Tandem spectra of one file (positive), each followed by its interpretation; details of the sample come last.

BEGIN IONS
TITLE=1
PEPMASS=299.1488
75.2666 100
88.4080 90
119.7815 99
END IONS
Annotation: Ion formula probably C15H23O6+. Another ion of the same compound would help confirm this. Much of the strong signal is not assigned to this ion. Elutes at 600 s. Energy setting: 30.

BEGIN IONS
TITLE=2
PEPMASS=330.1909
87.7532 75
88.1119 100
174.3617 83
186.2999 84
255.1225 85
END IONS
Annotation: Ion formula probably C16H28NO6+. This scan alone may not settle the call. Much of the strong signal is not assigned to this ion. The spectrum may be mixed. Elutes at 600 s. Energy setting: 30.

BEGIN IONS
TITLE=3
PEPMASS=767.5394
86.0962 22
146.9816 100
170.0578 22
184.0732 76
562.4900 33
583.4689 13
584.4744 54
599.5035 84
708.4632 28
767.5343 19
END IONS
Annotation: Ion formula probably C41H78NNaO8P+. Elutes at 601 s. Energy setting: 30.

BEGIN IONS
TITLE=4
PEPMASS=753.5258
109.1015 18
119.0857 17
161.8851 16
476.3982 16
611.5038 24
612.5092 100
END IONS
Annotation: Ion formula probably C42H75NO8P+. Elutes at 601 s. Energy setting: 30.

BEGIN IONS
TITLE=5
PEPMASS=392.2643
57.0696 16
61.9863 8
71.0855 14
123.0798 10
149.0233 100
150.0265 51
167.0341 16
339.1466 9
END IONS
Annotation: Ion formula probably C19H38NO7+. Another ion of the same compound would help confirm this. Estimated probability 0.66. The spectrum may be mixed. Elutes at 601 s. Energy setting: 30.
Assigned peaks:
167.0341 C8H7O4+
149.0233 C8H5O3+
123.0798 C8H11O+
71.0855 C5H11+
57.0696 C4H9+

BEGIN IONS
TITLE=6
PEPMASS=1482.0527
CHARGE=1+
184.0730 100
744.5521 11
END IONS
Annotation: Ion formula probably C80H152N2NaO16P2+. Elutes at 602 s. Energy setting: 30.

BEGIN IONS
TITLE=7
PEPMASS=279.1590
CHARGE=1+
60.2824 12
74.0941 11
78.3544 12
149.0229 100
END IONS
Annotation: C16H23O4+; most likely C16H22O4 as [M+H]+. No structure assigned. Class: Benzene and substituted derivatives. This scan alone may not settle the call. Estimated probability 0.71. Elutes at 602 s. Energy setting: 30.
Assigned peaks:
149.0229 C8H5O3+
Possible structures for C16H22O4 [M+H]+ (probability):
28% Dibutyl phthalate, CCCCOC(=O)c1ccccc1C(=O)OCCCC
4% Diisobutyl phthalate, CC(C)COC(=O)c1ccccc1C(=O)OCC(C)C
3% Octyl hydrogen phthalate, CCCCCCCCOC(=O)c1ccccc1C(=O)O
65% not listed

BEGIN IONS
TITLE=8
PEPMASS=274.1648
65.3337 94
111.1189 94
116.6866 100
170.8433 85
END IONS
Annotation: Ion formula probably C13H24NO5+. This scan alone may not settle the call. Much of the strong signal is not assigned to this ion. Elutes at 602 s. Energy setting: 30.

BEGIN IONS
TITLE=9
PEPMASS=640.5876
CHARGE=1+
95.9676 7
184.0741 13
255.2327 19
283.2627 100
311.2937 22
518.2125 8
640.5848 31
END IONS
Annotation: Ion formula probably C39H78NO5+. Elutes at 603 s. Energy setting: 30.
Assigned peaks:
640.5848 precursor
311.2937 C20H39O2+
283.2627 C18H35O2+

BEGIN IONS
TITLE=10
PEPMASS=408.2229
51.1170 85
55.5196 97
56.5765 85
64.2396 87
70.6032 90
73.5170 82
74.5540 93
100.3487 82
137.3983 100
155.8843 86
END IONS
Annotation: Ion formula probably C18H34NO9+. Another ion of the same compound would help confirm this. Much of the strong signal is not assigned to this ion. The spectrum may be mixed. Elutes at 603 s. Energy setting: 30.

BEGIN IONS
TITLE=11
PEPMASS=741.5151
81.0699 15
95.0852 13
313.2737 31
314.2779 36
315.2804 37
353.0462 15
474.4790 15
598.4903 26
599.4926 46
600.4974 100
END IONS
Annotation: Low-mass fragments fit 95.0852 C7H11+, 81.0699 C6H9+. Elutes at 603 s. Energy setting: 30.

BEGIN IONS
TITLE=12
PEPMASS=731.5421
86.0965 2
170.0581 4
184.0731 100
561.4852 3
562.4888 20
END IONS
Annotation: Ion formula probably C40H77NO8P+. Elutes at 603 s. Energy setting: 30.

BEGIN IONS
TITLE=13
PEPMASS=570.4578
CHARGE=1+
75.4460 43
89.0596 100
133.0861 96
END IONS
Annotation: C29H64NO9+; most likely C29H60O9 as [M+NH4]+. No structure assigned. Class: Organooxygen compounds. This scan alone may not settle the call. Estimated probability 0.86. Elutes at 603 s. Energy setting: 30.
Assigned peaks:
133.0861 C6H13O3+
89.0596 C4H9O2+
Possible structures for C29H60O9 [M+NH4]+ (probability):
29% CCCCCCCCCCCCCOCCOCCOCCOCCOCCOCCOCCOCCO
4% CC(C)CCCCCCCCCCOCCOCCOCCOCCOCCOCCOCCOCCO
3% CCCCCCCCCCCCOCC(C)OCCOCCOCCOCCOCCOCCOCCO
64% not listed

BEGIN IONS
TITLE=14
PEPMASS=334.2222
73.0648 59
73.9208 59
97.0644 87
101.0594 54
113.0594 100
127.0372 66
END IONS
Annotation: Composition C16H32NO6+; not identified further. This scan alone may not settle the call. Estimated probability 0.93. The spectrum may be mixed. Elutes at 603 s. Energy setting: 30.
Assigned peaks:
113.0594 C6H9O2+
101.0594 C5H9O2+
97.0644 C6H9O+
73.0648 C4H9O+

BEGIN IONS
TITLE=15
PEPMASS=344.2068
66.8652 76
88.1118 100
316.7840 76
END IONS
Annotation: Ion formula probably C17H30NO6+. Another ion of the same compound would help confirm this. Much of the strong signal is not assigned to this ion. Elutes at 603 s. Energy setting: 30.

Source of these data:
Organism or sample type: Caenorhabditis elegans
MS platform: Thermo Orbitrap ID-X Tribrid
Medium: NGM plates with OP50, 51 mM NaCl
Genotype: wild type
Material: whole worms (day 1 adults)
Time: day 1 adult
Method: positive mode lipidomics, C18
Run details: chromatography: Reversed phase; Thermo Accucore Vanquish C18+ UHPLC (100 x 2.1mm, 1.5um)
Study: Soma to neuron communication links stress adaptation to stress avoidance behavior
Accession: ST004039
